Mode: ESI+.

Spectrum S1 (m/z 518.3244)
86.0960 72 C5H12N+
90.9283 21
102.1277 30
104.1067 999 C5H14NO+
105.1034 21
105.1101 116
106.1113 26
146.9814 77
159.0657 22
184.0731 825 C5H15NO4P+
313.2657 28
456.9435 21
458.2370 48
459.2416 209
494.3526 23
500.3191 23
518.3214 118 C26H49NO7P+ (precursor)
Interpretation: Likely the lipid LPC 18:3 (C26H48NO7P, [M+H]+). This scan alone may not settle the call. (p = 0.72). tR 14.9 min.

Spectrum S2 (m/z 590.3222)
71.0852 24
86.0960 117 C5H12N+
87.0437 22
89.0593 149
104.1065 999 C5H14NO+
121.0643 34
133.0854 160
146.9811 139 C2H5NaO4P+
165.0904 51 C10H13O2+
177.1113 41
209.1165 26
247.2047 47 C17H27O+
291.2314 105 C19H31O2+
335.2574 20
385.2744 22
407.2552 54
531.2477 590 C27H41NaO7P+ (C3H9N lost)
573.3992 22
590.3201 51 C30H50NNaO7P+ (precursor)
Interpretation: A weak lead: LPC 22:6, C30H50NO7P, [M+Na]+. (p = 0.63). tR 14.8 min.

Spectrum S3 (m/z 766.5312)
71.0852 110 C5H11+
85.1006 165 C6H13+
87.0437 376 C4H7O2+
89.0593 999 C4H9O2+
121.0642 123 C8H9O+
131.0696 103 C6H11O3+
133.0853 955 C6H13O3+
147.0798 100 C10H11O+
149.0960 79 C10H13O+
165.0903 87 C10H13O2+
167.1075 38
175.0956 59 C8H15O4+
177.1113 225 C8H17O4+
191.1061 62 C12H15O2+
193.1230 43
235.1310 65
247.2050 372 C17H27O+
253.1438 48
273.2193 90
289.8909 40
291.2311 510 C19H31O2+
317.2463 45 C21H33O2+
335.2588 67
357.7529 45
676.9598 41
Interpretation: Tentatively CCCCCCCCCc1ccc(OCCOCCOCCOCCOCCOCCOCCOCCOCCOCCOCCOCCO)cc1 or a related isomer (C39H72O13, [M+NH4]+). (p = 0.52). tR 14.9 min.
Ranked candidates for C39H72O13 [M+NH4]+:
CCCCCCCCCc1ccc(OCCOCCOCCOCCOCCOCCOCCOCCOCCOCCOCCOCCO)cc1 0.33
CCCCCCC(C)(C)c1ccc(OCCOCCOCCOCCOCCOCCOCCOCCOCCOCCOCCOCCO)cc1 0.04
other 0.63

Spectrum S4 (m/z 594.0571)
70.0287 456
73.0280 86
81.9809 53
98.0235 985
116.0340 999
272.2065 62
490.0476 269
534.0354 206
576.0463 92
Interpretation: Losses from the precursor: C2H4O2 to 534.0354. Low-mass fragments fit 116.0340 C4H6NO3+, 98.0235 C4H4NO2+, 73.0280 C3H5O2+, 70.0287 C3H4NO+. tR 14.7 min.

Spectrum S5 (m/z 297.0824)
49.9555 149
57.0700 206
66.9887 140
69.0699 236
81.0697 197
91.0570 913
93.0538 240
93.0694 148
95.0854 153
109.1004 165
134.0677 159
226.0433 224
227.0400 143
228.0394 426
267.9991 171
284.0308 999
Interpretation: Low-mass fragments fit 95.0854 C7H11+, 93.0694 C7H9+, 93.0538 C3H9O3+, 81.0697 C6H9+, 69.0699 C5H9+, 57.0700 C4H9+. tR 14.7 min.

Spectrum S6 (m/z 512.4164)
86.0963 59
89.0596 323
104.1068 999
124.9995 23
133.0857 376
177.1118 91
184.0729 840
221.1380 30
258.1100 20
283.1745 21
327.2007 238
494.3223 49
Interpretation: Low-mass fragments fit 133.0857 C6H13O3+, 104.1068 C5H14NO+, 89.0596 C4H9O2+, 86.0963 C5H12N+. tR 14.9 min.

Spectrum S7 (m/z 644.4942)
71.0853 56 C5H11+
85.1010 78 C6H13+
87.0438 87 C4H7O2+
89.0593 999 C4H9O2+
90.0627 130
103.9568 39
131.0704 47 C6H11O3+
133.0854 870 C6H13O3+
134.0888 165
177.1114 275 C8H17O4+
178.1152 75
221.1390 42
306.2983 46
459.2825 72
460.2834 153
611.2915 48
615.3809 44
Interpretation: Ion C32H70NO11+, likely [M+NH4]+ of C32H66O11; structure open. Class: Organooxygen compounds. (p = 0.86). tR 14.9 min.
Ranked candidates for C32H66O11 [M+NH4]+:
CCCCCCCCCCCCOCCOCCOCCOCCOCCOCCOCCOCCOCCOCCO 0.37
CC(C)CC(C)CC(CC(C)C)OCCOCCOCCOCCOCCOCCOCCOCCOCCOCCO 0.06
CCCCCCCCCCC(C)OCCOCCOCCOCCOCCOCCOCCOCCOCCOCCO (in silico) 0.04
other 0.53

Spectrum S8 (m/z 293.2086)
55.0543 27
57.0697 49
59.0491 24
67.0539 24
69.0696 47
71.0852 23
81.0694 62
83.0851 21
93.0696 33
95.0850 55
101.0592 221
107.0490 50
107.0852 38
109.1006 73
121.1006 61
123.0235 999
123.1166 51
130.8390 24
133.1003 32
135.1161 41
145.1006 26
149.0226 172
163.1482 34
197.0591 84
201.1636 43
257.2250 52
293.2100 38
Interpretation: Low-mass fragments fit 123.1166 C9H15+, 121.1006 C9H13+, 109.1006 C8H13+, 101.0592 C5H9O2+, 95.0850 C7H11+, 81.0694 C6H9+. tR 14.9 min.

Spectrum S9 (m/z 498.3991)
71.0853 531 C5H11+
83.0852 334 C6H11+
85.1009 629 C6H13+
87.0440 64 C4H7O2+
89.0594 999 C4H9O2+
97.1010 38
99.1166 112 C7H15+
104.1069 55
113.0030 35
131.0705 40 C6H11O3+
133.0854 864 C6H13O3+
162.0560 39
177.1118 309 C8H17O4+
184.0730 96
195.1213 47 C8H19O5+
210.2410 40
221.1387 36
239.1484 35
243.2303 69 C15H31O2+
262.9092 37
283.1746 329 C12H27O7+
318.6877 34
481.3753 61
Interpretation: Tentatively CCCCCCCCCCCOCCOCCOCCOCCOCCOCCOCCO or a related isomer (C25H52O8, [M+NH4]+). Class: Organooxygen compounds. (p = 0.65). tR 14.7 min.
Ranked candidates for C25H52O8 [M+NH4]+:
CCCCCCCCCCCOCCOCCOCCOCCOCCOCCOCCO 0.65
other 0.35

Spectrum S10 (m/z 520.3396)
86.0962 27
184.0732 999 C5H15NO4P+
185.0764 389
186.0776 282
Interpretation: Likely the lipid LPC 18:2 (C26H50NO7P, [M+H]+). (p = 0.81). tR 14.8 min.

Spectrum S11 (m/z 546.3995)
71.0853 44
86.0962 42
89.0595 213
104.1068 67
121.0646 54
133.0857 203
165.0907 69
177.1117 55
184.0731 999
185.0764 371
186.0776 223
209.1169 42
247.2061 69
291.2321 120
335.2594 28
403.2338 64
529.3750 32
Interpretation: Low-mass fragments fit 165.0907 C10H13O2+, 133.0857 C6H13O3+, 121.0646 C8H9O+, 104.1068 C5H14NO+, 89.0595 C4H9O2+. tR 14.9 min.

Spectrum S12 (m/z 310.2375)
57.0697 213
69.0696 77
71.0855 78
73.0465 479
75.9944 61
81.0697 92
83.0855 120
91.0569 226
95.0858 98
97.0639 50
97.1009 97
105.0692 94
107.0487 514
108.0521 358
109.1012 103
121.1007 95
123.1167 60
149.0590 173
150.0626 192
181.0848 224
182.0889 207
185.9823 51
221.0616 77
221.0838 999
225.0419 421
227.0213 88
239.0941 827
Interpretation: Ion C18H32NO3+, likely [M+NH4]+ of C18H28O3; structure open. Some main peaks are unassigned, so the spectrum may be mixed. tR 14.8 min.

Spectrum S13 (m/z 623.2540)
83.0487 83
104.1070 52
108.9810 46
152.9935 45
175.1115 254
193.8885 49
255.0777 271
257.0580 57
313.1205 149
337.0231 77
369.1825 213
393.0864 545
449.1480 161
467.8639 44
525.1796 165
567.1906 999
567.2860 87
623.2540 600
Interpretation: Losses from the precursor: C4H8 to 567.1906. Low-mass fragments fit 104.1070 C5H14NO+, 83.0487 C5H7O+. tR 14.8 min.

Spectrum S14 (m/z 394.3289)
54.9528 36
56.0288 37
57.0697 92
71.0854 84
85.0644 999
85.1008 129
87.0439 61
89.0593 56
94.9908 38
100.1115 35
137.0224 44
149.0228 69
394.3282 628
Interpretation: Low-mass fragments fit 89.0593 C4H9O2+, 87.0439 C4H7O2+, 85.1008 C6H13+, 85.0644 C5H9O+, 71.0854 C5H11+, 57.0697 C4H9+. tR 14.9 min.

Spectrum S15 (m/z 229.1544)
55.0541 100 C4H7+
57.0696 31
67.0540 30
69.0696 207 C5H9+
73.0647 43 C4H9O+
83.0855 57 C6H11+
88.0752 77 C4H10NO+
95.0854 73 C7H11+
100.0753 999 C5H10NO+
105.0335 35
108.0445 62 C6H6NO+
111.0435 35
114.0908 138 C6H12NO+
115.0753 58 C6H11O2+
159.1167 47
229.1559 79 C11H21N2O3+ (precursor)
Interpretation: Tentative composition C11H21N2O3+. (p = 0.81). tR 14.9 min.

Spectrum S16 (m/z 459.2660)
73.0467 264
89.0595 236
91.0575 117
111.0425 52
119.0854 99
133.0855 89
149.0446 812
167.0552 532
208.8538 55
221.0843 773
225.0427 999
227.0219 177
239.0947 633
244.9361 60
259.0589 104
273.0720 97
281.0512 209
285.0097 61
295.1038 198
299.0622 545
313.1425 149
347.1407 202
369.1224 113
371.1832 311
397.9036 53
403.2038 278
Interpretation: Low-mass fragments fit 133.0855 C6H13O3+, 119.0854 C9H11+, 89.0595 C4H9O2+. tR 14.8 min.

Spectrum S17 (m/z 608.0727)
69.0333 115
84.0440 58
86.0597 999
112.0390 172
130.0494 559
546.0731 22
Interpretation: Ranked ion formulas (unconfirmed): C21H22NO20+ (score 0.79, explains 89%). Assuming C21H22NO20+: main product ions: 130.0494 C5H8NO3+, 112.0390 C5H6NO2+, 86.0597 C4H8NO+, 84.0440 C4H6NO+, 69.0333 C4H5O+. tR 14.8 min.

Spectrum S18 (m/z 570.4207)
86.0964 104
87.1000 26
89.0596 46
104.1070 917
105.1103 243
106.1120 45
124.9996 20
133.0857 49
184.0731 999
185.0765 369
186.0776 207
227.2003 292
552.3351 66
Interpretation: Low-mass fragments fit 104.1070 C5H14NO+, 86.0964 C5H12N+. tR 14.8 min.

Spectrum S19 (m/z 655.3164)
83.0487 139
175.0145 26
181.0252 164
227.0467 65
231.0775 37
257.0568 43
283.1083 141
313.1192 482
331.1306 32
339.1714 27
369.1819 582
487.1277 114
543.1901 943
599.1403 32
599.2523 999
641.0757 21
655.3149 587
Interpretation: Losses from the precursor: C4H8 to 599.2523. Low-mass fragments fit 83.0487 C5H7O+. tR 14.8 min.

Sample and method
Source: Homo sapiens
MS platform: Orbitrap Eclipse
Study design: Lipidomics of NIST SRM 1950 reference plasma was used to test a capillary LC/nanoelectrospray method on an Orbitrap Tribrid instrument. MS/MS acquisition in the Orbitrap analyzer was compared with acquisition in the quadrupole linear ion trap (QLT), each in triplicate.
Sample metadata: material: plasma (NIST SRM 1950 reference material)
Study: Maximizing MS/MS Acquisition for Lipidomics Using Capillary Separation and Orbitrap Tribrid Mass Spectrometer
Keywords: lipidomics, nanoLC, tribrid instrument
Accession: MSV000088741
